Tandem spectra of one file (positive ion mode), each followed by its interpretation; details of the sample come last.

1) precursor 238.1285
238.1264 45 C9H20NO6+ (precursor)
221.1211 15
220.1181 100 C9H18NO5+ (H2O lost)
202.1075 6 C9H16NO4+ (2 H2O lost)
202.0927 4
196.1161 12
179.1147 3
178.1060 30 C7H16NO4+ (C2H4O2 lost)
132.1031 6
124.0716 3
86.0884 3
86.0585 4
-> C9H20NO6+; most likely C9H19NO6 as [M+H]+. No structure assigned. Retention 31 s.
Chance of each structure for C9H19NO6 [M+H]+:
  N-methyl-N-(2,3,4,5,6-pentahydroxyhexyl)acetamide, CC(=O)N(C)CC(O)C(O)C(O)C(O)CO (32%)
  not listed (68%)

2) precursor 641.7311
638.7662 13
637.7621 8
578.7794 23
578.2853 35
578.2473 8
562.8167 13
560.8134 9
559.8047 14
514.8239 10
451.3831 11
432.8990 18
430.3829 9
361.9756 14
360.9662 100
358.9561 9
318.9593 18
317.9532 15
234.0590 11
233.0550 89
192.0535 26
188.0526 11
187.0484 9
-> Reads as inorganic or metal-containing ion. Retention 46 s.

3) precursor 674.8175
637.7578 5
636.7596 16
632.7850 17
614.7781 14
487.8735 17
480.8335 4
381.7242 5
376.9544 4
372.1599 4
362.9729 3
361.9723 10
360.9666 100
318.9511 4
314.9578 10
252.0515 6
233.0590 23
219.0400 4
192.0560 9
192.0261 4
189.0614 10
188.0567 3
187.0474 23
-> Reads as inorganic or metal-containing ion. Retention 48 s.

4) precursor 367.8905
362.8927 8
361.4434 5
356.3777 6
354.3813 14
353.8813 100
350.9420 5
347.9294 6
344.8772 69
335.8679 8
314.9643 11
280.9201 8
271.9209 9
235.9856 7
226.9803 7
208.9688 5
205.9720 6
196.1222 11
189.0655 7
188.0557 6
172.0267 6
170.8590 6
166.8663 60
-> Reads as inorganic or metal-containing ion. Retention 49 s.

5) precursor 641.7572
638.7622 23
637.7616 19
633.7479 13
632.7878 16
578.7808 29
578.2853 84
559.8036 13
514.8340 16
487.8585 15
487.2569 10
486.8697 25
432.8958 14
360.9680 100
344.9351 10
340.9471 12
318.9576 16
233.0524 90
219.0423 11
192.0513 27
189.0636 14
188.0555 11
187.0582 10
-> Reads as inorganic or metal-containing ion. Retention 51 s.

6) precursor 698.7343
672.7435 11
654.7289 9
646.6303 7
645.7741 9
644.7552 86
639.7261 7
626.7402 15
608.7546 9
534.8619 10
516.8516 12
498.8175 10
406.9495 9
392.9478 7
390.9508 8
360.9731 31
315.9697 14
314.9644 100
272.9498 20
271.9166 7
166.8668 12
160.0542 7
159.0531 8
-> Reads as inorganic or metal-containing ion. Retention 53 s.

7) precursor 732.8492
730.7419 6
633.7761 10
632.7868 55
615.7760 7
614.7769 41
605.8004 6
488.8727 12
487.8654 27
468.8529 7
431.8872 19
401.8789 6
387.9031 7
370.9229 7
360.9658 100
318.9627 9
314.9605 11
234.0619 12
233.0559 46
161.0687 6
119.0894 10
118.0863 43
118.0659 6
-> Low-mass fragments fit 118.0863 C5H12NO2+, 118.0659 C8H8N+. Formula: undetermined. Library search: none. Retention 58 s.

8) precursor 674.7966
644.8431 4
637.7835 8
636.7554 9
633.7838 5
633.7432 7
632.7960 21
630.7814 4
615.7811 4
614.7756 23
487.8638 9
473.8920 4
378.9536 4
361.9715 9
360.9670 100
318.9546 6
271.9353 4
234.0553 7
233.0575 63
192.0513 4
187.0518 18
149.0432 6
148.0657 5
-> Reads as inorganic or metal-containing ion. Retention 59 s.

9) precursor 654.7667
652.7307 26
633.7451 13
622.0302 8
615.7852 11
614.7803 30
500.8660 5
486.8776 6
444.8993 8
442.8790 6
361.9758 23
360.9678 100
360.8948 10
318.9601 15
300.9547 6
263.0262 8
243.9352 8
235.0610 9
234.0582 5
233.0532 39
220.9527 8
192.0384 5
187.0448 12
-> Reads as inorganic or metal-containing ion. Retention 59 s.

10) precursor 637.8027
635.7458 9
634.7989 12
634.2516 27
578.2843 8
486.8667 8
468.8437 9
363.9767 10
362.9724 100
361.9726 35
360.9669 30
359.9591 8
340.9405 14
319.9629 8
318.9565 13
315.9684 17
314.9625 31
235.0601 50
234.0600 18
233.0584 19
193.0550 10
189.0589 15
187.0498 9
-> Reads as inorganic or metal-containing ion. Retention 64 s.

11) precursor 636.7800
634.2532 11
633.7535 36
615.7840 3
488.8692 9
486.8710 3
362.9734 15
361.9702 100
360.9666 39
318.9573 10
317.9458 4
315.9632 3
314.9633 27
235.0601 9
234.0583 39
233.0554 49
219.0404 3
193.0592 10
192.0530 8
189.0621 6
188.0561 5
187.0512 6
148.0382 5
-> Reads as inorganic or metal-containing ion. Retention 67 s.

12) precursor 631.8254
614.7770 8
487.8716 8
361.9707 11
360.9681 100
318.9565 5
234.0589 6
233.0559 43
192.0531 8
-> Reads as inorganic or metal-containing ion. Retention 68 s.

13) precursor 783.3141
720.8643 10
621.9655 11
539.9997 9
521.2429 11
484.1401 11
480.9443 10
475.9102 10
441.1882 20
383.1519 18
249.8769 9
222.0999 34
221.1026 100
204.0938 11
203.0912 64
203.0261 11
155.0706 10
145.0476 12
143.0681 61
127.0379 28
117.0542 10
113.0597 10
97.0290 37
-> Low-mass fragments fit 155.0706 C8H11O3+, 117.0542 C5H9O3+, 113.0597 C6H9O2+, 97.0290 C5H5O2+. Formula: undetermined. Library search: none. Retention 125 s.

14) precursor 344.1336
344.1314 58 C15H22NO8+ (precursor)
330.0924 7
327.1296 41
326.1246 100 C15H20NO7+ (H2O lost)
323.0233 7
308.1147 7
299.1163 12
293.1396 7
278.9947 7
246.9739 8
184.0872 7
179.1098 7
178.1088 14
162.0576 6
160.0992 10
152.0682 16
149.0226 43 C8H5O3+ (C7H17NO5 lost)
140.0686 10
139.0340 10
136.0421 6
120.0833 8
113.0712 7
-> Ion formula probably C15H22NO8+. Retention 130 s.
Chance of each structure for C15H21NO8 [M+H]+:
  CN(CC(O)C(O)C(O)C(O)CO)C(=O)c1ccccc1C(=O)O (15%)
  not listed (85%)

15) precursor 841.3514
669.6302 9
635.6899 9
442.1980 11
441.1948 50 C18H33O12+
401.1538 9 C29H21O2+
383.1501 21 C22H23O6+
279.1487 35
222.1136 12
221.1018 100 C9H17O6+
205.0916 9
204.0989 14
203.0921 86 C9H15O5+
185.0808 70 C9H13O4+
167.0684 12
161.0822 9
145.0497 17 C6H9O4+
143.0712 71
127.0369 11
117.0550 11 C5H9O3+
113.0577 15
97.0276 12 C5H5O2+
85.0270 11
-> C33H61O24+; most likely C33H60O24 as [M+H]+. No structure assigned. Retention 137 s.

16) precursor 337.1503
335.1537 11
320.1734 10
295.1931 11
291.0730 40
275.1478 23
251.0777 14 C10H11N4O4+ (C5H10O lost)
248.1419 16
224.1012 11 C10H14N3O3+ (C5H7NO2 lost)
221.0699 12 C14H9N2O+ (CH12N2O4 lost)
165.0696 20 C13H9+ (C2H12N4O5 lost)
155.0431 13
151.0861 95 C8H11N2O+ (C7H10N2O4 lost)
150.0875 11 C4H12N3O3+ (C11H9NO2 lost)
143.0793 11
135.0588 11
134.0604 45 C8H8NO+
117.1005 13
116.0390 11
107.0676 12
106.0646 100 C7H8N+
99.0910 59 C5H11N2+
79.0521 10
-> C15H21N4O5+; most likely C15H20N4O5 as [M+H]+. No structure assigned. This scan alone may not settle the call. Retention 142 s.
Chance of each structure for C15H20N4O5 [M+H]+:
  NCC(=O)NCC(=O)NCC(=O)NC(Cc1ccccc1)C(=O)O (in silico) (14%)
  not listed (86%)

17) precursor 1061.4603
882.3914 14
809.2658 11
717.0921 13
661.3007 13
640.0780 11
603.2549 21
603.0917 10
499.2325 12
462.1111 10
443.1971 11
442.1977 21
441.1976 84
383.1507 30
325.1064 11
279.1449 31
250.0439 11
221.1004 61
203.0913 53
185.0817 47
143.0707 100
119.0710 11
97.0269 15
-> Low-mass fragments fit 143.0707 C7H11O3+, 119.0710 C5H11O3+. Formula: undetermined. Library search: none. Retention 144 s.

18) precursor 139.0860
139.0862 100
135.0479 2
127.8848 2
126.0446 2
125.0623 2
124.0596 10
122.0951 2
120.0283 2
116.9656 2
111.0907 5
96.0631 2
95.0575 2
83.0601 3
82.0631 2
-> Ion formula probably C7H11N2O+. Retention 145 s.

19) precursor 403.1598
403.1639 19
392.9556 7
379.1484 8
360.1659 7
359.1642 44
357.1966 8
331.1755 32
299.1346 6
298.8023 6
244.0733 6
243.0726 100
236.0821 6 C14H10N3O+ (C3H14NNaO5 lost)
226.1617 6
217.0936 8
212.0198 6 C8H6NO6+ (C9H18N3Na lost)
168.9822 6
139.0822 13
129.0537 8 C6H9O3+
115.9637 6
111.0886 7 C4H12N2Na+
97.0277 6 C5H5O2+
85.0270 6
-> Ion formula probably C17H24N4NaO6+. This ion alone may not settle the call. Retention 146 s.

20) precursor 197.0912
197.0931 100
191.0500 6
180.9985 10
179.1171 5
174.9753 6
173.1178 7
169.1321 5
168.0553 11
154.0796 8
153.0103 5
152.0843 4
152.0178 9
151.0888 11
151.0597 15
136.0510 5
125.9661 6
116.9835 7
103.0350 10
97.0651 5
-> The ion is C9H13N2O3+. This scan alone may not settle the call. Retention 150 s.

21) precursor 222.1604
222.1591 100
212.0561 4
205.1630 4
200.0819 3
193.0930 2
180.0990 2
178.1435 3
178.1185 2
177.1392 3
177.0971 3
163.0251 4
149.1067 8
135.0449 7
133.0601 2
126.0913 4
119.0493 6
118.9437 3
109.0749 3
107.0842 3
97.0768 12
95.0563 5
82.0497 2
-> Mass differences fit CH3NO to 177.1392. Low-mass fragments fit 149.1067 C9H13N2+, 126.0913 C7H12NO+, 97.0768 C5H9N2+. Formula: undetermined. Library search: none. Retention 157 s.

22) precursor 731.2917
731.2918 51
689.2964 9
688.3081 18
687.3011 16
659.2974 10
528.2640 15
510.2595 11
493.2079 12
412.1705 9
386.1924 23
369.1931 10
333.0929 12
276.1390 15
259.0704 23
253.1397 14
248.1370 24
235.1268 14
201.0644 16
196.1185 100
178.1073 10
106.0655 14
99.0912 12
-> Mass differences fit CO2 to 687.3011. Low-mass fragments fit 106.0655 C7H8N+, 99.0912 C5H11N2+. Formula: undetermined. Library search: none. Retention 159 s.

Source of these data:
Source: Homo sapiens
Acquired on: maXis impact HD
Preparation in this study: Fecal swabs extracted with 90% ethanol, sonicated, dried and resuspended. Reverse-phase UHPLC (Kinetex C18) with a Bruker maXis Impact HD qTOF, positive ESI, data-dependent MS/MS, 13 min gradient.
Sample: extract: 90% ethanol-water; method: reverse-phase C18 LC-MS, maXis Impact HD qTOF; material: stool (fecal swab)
Project: American Gut Phase 1 - Metabolomics
Repository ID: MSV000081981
